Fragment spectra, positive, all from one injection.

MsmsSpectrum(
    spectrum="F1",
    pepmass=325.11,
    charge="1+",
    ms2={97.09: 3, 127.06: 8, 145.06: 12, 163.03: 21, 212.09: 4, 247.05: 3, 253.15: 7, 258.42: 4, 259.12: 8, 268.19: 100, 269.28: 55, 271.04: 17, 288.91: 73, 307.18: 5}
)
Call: Best ion formula, uncertain: C12H21O10+. This spectrum alone may not be enough to confirm it. Elutes at 405 s. Collision energy 35.

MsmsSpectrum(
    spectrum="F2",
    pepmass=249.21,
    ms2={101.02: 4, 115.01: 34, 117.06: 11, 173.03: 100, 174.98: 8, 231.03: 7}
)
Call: Best ion formula, uncertain: C13H29O4+. This spectrum alone may not be enough to confirm it. Elutes at 445 s. Collision energy 35.

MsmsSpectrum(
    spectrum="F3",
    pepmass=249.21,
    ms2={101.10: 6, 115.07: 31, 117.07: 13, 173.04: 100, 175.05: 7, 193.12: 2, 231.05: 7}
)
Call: Best ion formula, uncertain: C13H29O4+. This spectrum alone may not be enough to confirm it. Elutes at 450 s. Collision energy 35.

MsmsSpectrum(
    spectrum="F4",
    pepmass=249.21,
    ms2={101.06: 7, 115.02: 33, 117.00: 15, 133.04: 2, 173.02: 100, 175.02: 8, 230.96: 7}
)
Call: Best ion formula, uncertain: C13H29O4+. This spectrum alone may not be enough to confirm it. The spectrum may be mixed. Elutes at 465 s. Collision energy 35.

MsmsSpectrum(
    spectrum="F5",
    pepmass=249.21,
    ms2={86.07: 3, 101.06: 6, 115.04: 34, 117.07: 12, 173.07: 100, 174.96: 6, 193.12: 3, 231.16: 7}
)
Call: Best ion formula, uncertain: C13H29O4+. This spectrum alone may not be enough to confirm it. Elutes at 468 s. Collision energy 35.

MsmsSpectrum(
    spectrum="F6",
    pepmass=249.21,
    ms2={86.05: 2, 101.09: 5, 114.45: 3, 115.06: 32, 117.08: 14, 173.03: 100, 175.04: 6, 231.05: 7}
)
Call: Best ion formula, uncertain: C13H29O4+. This spectrum alone may not be enough to confirm it. Elutes at 472 s. Collision energy 35.

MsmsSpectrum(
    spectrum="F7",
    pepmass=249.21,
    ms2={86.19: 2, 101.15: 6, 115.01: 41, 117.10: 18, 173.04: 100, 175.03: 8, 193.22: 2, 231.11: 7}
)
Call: Best ion formula, uncertain: C13H29O4+. This spectrum alone may not be enough to confirm it. Elutes at 474 s. Collision energy 35.

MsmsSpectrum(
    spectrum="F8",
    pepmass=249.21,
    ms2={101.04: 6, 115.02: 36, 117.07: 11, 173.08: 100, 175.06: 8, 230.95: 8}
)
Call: Best ion formula, uncertain: C13H29O4+. This spectrum alone may not be enough to confirm it. The spectrum may be mixed. Elutes at 490 s. Collision energy 35.

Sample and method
Study: Comparison of leaf metabolites among spinach varieties 2
Accession: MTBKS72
